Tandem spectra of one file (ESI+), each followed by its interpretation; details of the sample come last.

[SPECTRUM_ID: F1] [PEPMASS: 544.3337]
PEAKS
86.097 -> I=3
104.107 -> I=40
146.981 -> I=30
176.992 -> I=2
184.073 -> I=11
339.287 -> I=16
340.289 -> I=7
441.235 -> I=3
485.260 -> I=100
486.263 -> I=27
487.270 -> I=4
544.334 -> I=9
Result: Ion formula C26H52NNaO7P+; adduct and structure open. tR 6.7 min.

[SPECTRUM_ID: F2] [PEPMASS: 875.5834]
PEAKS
104.108 -> I=32 C5H14NO+
155.010 -> I=7 C3H8O5P+
184.074 -> I=7
266.283 -> I=17 C18H36N+
268.246 -> I=6
284.291 -> I=25
409.201 -> I=6
420.289 -> I=10
438.299 -> I=100
439.300 -> I=17
485.259 -> I=9
522.354 -> I=18 C26H53NO7P+
544.338 -> I=21
545.343 -> I=11
Result: Ion formula probably C42H89N2O12P2+. Estimated probability 0.53. tR 6.8 min.

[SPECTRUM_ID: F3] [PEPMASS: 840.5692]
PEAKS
104.108 -> I=29 C5H14NO+
485.259 -> I=33
486.264 -> I=6
544.334 -> I=100
545.338 -> I=25
546.343 -> I=5
Result: A weak lead: PC 36:2;O2, C44H84NO10P, [M+Na]+. This ion alone may not settle the call. Estimated probability 0.60. tR 6.8 min.

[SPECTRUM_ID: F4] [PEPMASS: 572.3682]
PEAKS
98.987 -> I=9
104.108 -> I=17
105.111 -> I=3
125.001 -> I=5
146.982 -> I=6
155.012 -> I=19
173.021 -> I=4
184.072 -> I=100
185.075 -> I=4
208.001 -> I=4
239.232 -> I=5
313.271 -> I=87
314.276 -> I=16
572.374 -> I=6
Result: Ion formula C30H55NO7P+; adduct and structure open. tR 6.8 min.

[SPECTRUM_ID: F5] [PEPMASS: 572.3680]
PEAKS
104.107 -> I=15 C5H14NO+
105.067 -> I=4
155.010 -> I=10 C3H8O5P+
173.018 -> I=4
184.072 -> I=100
185.076 -> I=5
186.081 -> I=4
239.232 -> I=4
313.271 -> I=68
314.275 -> I=14
315.274 -> I=6
365.307 -> I=4
511.279 -> I=6
572.367 -> I=4 C30H55NO7P+ (precursor)
Result: A weak lead: LPC 22:4, C30H54NO7P, [M+H]+. Estimated probability 0.69. tR 6.8 min.

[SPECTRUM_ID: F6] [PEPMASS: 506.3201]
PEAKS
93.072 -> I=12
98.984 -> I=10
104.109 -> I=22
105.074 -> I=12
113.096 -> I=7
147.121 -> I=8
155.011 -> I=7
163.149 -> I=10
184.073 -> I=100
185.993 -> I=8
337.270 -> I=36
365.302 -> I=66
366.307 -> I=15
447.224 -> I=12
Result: Ion formula C25H49NO7P+; adduct and structure open. tR 6.9 min.

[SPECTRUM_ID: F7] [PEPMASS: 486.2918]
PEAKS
120.967 -> I=6
140.070 -> I=4 C7H10NO2+
146.001 -> I=13 C4H5NO3P+
158.982 -> I=6 C3H5NaO4P+
176.991 -> I=90
177.992 -> I=4
195.004 -> I=11 C3H9NaO6P+
220.032 -> I=5
363.286 -> I=15 C21H40NaO3+
364.285 -> I=5 C22H38NO3+
425.245 -> I=7
443.252 -> I=100 C21H41NaO6P+ loss of C2H5N
444.257 -> I=29
445.253 -> I=4
Result: Likely the lipid LPE O-18:2 (C23H46NO6P, [M+Na]+). Estimated probability 0.88. tR 6.9 min.

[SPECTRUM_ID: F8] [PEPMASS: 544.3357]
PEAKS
98.986 -> I=6
104.107 -> I=19 C5H14NO+
125.000 -> I=5 C2H6O4P+
146.984 -> I=4 C4H4O4P+
155.003 -> I=4
184.074 -> I=100
195.004 -> I=5
207.998 -> I=10
339.288 -> I=8 C21H39O3+
340.286 -> I=3
379.278 -> I=3
459.243 -> I=13
460.254 -> I=4
485.260 -> I=6
Result: A weak lead: LPC 20:4, C28H50NO7P, [M+H]+. Estimated probability 0.64. tR 7.0 min.

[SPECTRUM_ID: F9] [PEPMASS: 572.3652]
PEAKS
86.098 -> I=6
104.108 -> I=54
105.113 -> I=3
121.102 -> I=2
146.981 -> I=23 C2H5NaO4P+
176.994 -> I=3
313.270 -> I=3
367.315 -> I=8
368.318 -> I=5
483.236 -> I=3
513.293 -> I=100 C25H47NaO7P+ loss of C3H9N
514.298 -> I=37
515.292 -> I=6
572.363 -> I=15 C28H56NNaO7P+ (precursor)
Result: Likely the lipid LPC 20:1 (C28H56NO7P, [M+Na]+). A better scan would help confirm this. Estimated probability 0.71. tR 7.4 min.

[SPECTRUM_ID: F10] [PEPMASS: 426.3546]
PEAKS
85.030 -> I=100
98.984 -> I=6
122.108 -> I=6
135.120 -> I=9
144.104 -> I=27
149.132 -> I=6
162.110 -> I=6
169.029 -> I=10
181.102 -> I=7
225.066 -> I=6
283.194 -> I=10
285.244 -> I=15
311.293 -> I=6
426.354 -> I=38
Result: Ion formula C25H48NO4+; adduct and structure open. tR 7.4 min.

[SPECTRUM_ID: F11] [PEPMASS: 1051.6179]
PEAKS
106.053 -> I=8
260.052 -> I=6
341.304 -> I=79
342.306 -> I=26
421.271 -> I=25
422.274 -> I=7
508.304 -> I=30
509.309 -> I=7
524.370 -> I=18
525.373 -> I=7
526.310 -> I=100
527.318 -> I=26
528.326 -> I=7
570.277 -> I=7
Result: Ion formula C48H97N2O18P2+; adduct and structure open. tR 7.5 min.

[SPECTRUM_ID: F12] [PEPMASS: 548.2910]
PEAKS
104.107 -> I=11 C5H14NO+
176.991 -> I=6
184.074 -> I=100
185.075 -> I=7
189.987 -> I=6 C3H6NNaO5P+
195.004 -> I=19 C3H9NaO6P+
207.998 -> I=38 C3H8NNaO6P+
341.305 -> I=42 C21H41O3+
342.304 -> I=10
443.252 -> I=15 C21H41NaO6P+
461.260 -> I=64
462.270 -> I=12
487.282 -> I=9 C23H45NaO7P+ loss of CH3NO2
548.291 -> I=10 C24H48NNaO9P+ (precursor)
Result: Ion formula probably C24H48NNaO9P+. Class: Glycerophospholipids. Estimated probability 0.58. tR 7.5 min.

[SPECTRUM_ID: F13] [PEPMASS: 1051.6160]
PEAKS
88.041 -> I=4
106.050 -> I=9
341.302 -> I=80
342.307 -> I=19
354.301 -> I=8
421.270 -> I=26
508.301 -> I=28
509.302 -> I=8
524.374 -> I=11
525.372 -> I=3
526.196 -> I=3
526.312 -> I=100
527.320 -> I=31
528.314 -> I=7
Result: Ion formula C48H97N2O18P2+; adduct and structure open. This ion alone may not settle the call. tR 7.5 min.

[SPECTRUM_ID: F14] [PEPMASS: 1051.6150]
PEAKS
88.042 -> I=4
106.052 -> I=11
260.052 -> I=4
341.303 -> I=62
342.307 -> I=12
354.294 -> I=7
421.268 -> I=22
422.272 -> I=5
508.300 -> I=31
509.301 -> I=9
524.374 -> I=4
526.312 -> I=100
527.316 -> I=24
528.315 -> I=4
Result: Ion formula C48H97N2O18P2+; adduct and structure open. tR 7.6 min.

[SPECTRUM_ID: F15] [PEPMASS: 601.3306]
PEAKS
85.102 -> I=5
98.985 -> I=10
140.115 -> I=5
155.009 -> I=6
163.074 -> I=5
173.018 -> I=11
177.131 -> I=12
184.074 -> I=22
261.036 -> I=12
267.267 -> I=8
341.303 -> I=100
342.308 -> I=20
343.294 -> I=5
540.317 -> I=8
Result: Ion formula probably C27H54O12P+. A better scan would help confirm this. tR 7.7 min.

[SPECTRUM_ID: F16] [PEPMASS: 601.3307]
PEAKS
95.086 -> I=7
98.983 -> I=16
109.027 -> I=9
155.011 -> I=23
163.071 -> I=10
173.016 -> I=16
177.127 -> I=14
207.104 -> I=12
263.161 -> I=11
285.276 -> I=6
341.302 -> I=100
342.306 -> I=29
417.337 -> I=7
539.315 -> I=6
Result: Ion formula probably C27H54O12P+. A better scan would help confirm this. tR 7.7 min.

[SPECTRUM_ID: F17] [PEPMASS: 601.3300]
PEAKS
86.096 -> I=3
98.986 -> I=4
104.107 -> I=4
123.116 -> I=3
135.004 -> I=2
137.132 -> I=2
155.012 -> I=11
173.019 -> I=3
184.073 -> I=24
261.037 -> I=6 C6H14O9P+
335.071 -> I=3
341.305 -> I=100 C21H41O3+
342.305 -> I=16
343.311 -> I=6
Result: Likely the lipid LPI 18:0 (C27H53O12P, [M+H]+). Estimated probability 0.76. tR 7.8 min.

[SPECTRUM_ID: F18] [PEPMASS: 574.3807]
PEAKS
104.108 -> I=44 C5H14NO+
136.081 -> I=6
146.984 -> I=38 C4H4O4P+
176.995 -> I=9
184.075 -> I=7
189.991 -> I=10
208.000 -> I=7
367.319 -> I=7
369.336 -> I=22 C23H45O3+
393.341 -> I=11
471.268 -> I=6
515.310 -> I=100 C25H49NaO7P+ loss of C3H9N
516.271 -> I=6
516.312 -> I=25
Result: Likely formula C28H58NO7P ([M+Na]+, ion C28H58NNaO7P+). Class: Glycerophospholipids. Estimated probability 0.93. tR 8.0 min.

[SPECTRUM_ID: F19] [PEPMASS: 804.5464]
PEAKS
125.094 -> I=7
146.981 -> I=29
184.074 -> I=100
313.273 -> I=7 C19H37O3+
323.202 -> I=7 C22H27O2+
620.478 -> I=6
621.479 -> I=18
622.515 -> I=6 C34H73NO6P+
623.498 -> I=10
625.516 -> I=6
745.469 -> I=8
746.463 -> I=7
749.524 -> I=5
804.555 -> I=26 C46H79NO8P+ (precursor)
Result: Likely formula C46H78NO8P ([M+H]+, ion C46H79NO8P+). Class: Glycerophospholipids. Estimated probability 0.84. tR 8.0 min.

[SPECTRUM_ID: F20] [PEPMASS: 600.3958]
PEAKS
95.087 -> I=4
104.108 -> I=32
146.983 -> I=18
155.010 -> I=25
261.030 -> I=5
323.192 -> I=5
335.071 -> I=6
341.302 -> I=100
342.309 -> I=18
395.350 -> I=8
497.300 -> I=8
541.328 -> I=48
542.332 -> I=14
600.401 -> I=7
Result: Ion formula C30H60NNaO7P+; adduct and structure open. tR 8.1 min.

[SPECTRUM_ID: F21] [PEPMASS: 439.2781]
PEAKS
95.086 -> I=9 C7H11+
98.985 -> I=100 H4O4P+
112.999 -> I=47 CH6O4P+
116.992 -> I=7
123.119 -> I=15
127.016 -> I=24 C2H8O4P+
155.011 -> I=85 C3H8O5P+
169.027 -> I=24 C4H10O5P+
183.040 -> I=55
184.040 -> I=7
257.245 -> I=10
258.249 -> I=15
313.269 -> I=52
314.276 -> I=24
Result: Likely formula C21H43O7P ([M+H]+, ion C21H44O7P+). Class: Glycerophospholipids. Estimated probability 0.83. tR 8.1 min.
Structure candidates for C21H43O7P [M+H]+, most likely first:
  0.07 CCCCCCCCCCCCCCCC(=O)OCC(O)COP(=O)(O)OCC
  0.93 other

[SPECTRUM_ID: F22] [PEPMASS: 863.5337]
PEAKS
183.043 -> I=11
184.073 -> I=7
313.275 -> I=45 C19H37O3+
314.280 -> I=9
341.308 -> I=9
387.321 -> I=6 C24H44NaO2+
403.270 -> I=7 C21H39O7+
422.271 -> I=6
448.101 -> I=7
461.264 -> I=14
482.264 -> I=7
483.246 -> I=100 C23H41NaO7P+
484.246 -> I=17
485.254 -> I=8
Result: Ion formula probably C46H81NaO11P+. This ion alone may not settle the call. Estimated probability 0.66. tR 8.2 min.

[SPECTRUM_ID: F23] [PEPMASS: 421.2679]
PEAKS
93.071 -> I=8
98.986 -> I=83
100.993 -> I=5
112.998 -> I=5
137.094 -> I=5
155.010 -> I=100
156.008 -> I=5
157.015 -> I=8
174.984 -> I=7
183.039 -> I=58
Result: Ion formula C21H42O6P+; adduct and structure open. This ion alone may not settle the call. Much of the strong signal is not assigned to this ion. tR 8.2 min.

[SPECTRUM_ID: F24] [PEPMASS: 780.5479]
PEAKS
86.097 -> I=5 C5H12N+
146.982 -> I=66 C2H5NaO4P+
164.994 -> I=5
184.072 -> I=100
185.076 -> I=4
373.211 -> I=4 C17H35NaO5P+
403.281 -> I=23 C23H40NaO4+
453.295 -> I=4
575.503 -> I=9
597.486 -> I=25
598.488 -> I=11
721.475 -> I=16 C39H71NaO8P+ loss of C3H9N
722.474 -> I=5 C38H70NNaO8P+ loss of C4H10
780.547 -> I=18 C42H80NNaO8P+ (precursor)
Result: Ion formula probably C42H80NNaO8P+. Class: Glycerophospholipids. Estimated probability 0.62. tR 8.2 min.

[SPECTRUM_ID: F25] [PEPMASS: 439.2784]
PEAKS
95.085 -> I=7 C7H11+
98.985 -> I=79 H4O4P+
109.103 -> I=9
113.001 -> I=9
127.016 -> I=36 C2H8O4P+
128.024 -> I=4
155.011 -> I=100 C3H8O5P+
156.011 -> I=4
183.042 -> I=71 C5H12O5P+
184.043 -> I=5
201.051 -> I=6 C5H14O6P+
257.242 -> I=7
313.272 -> I=88
314.277 -> I=20
Result: Tentatively CCCCCCCCCCCCCCCC(=O)OCC(O)COP(=O)(O)OCC or a related isomer (C21H43O7P, [M+H]+). Class: Glycerophospholipids. Estimated probability 0.59. tR 8.2 min.
Structure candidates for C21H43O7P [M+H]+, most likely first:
  0.59 CCCCCCCCCCCCCCCC(=O)OCC(O)COP(=O)(O)OCC
  0.07 CCCCCCCCCCCCCCCC(=O)OCC(O)COP(=O)(OC)OC
  0.34 other

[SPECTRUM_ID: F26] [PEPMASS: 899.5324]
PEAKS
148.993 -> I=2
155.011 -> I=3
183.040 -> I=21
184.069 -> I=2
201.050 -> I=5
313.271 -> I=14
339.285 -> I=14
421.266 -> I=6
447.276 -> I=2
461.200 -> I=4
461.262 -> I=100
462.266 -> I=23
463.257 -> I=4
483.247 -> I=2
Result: Tentatively CCCCCCCCCCCCCCCC(=O)OCC(O)COP(=O)(O)OCC or a related isomer (C21H43O7P, [2M+Na]+). This ion alone may not settle the call. Estimated probability 0.51. tR 8.4 min.

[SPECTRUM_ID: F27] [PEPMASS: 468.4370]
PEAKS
98.985 -> I=16
102.094 -> I=12
109.099 -> I=7
155.010 -> I=18
183.040 -> I=18
184.044 -> I=8
311.293 -> I=92 C20H39O2+
312.297 -> I=21
328.334 -> I=15
339.292 -> I=8
340.292 -> I=18
368.352 -> I=100 C23H46NO2+
369.360 -> I=25
468.442 -> I=20 C29H58NO3+ (precursor)
Result: [M+H]+ of C29H57NO3; probably CCCCCCCCCCCCCCCCCC(=O)OCCN1C(C)(C)CC(O)CC1(C)C or a near isomer. Class: Fatty Acyls. A better scan would help confirm this. Estimated probability 0.71. tR 8.5 min.
Structure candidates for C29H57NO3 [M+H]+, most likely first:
  0.71 CCCCCCCCCCCCCCCCCC(=O)OCCN1C(C)(C)CC(O)CC1(C)C
  0.29 other

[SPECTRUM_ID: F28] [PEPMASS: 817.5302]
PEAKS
89.062 -> I=6
169.026 -> I=52 C4H10O5P+
170.029 -> I=5
184.072 -> I=100
184.889 -> I=7
185.074 -> I=6
186.083 -> I=5
221.216 -> I=5
297.278 -> I=7 C19H37O2+
351.227 -> I=11 C19H31N2O4+
409.270 -> I=16
509.258 -> I=21
510.271 -> I=4
679.477 -> I=4
Result: Likely the lipid PC 34:5;O3 (C42H74NO11P, [M+NH4]+). Estimated probability 0.76. tR 8.7 min.

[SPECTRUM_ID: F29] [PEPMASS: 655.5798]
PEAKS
337.267 -> I=17
338.274 -> I=9
339.286 -> I=100 C19H40NaO3+
340.289 -> I=23
351.226 -> I=8
Result: Ion formula probably C38H80NaO6+. A better scan would help confirm this. Estimated probability 0.74. tR 8.7 min.

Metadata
Source: Mus musculus
MS platform: maXis 4G
Study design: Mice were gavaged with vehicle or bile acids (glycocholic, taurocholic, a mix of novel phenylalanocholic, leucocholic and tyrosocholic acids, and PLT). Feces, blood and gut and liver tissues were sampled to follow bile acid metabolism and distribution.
This injection: material: colon; extract: methanol-water (7:3); treatment: vehicle
Project: Bile acids gavage experiment
MassIVE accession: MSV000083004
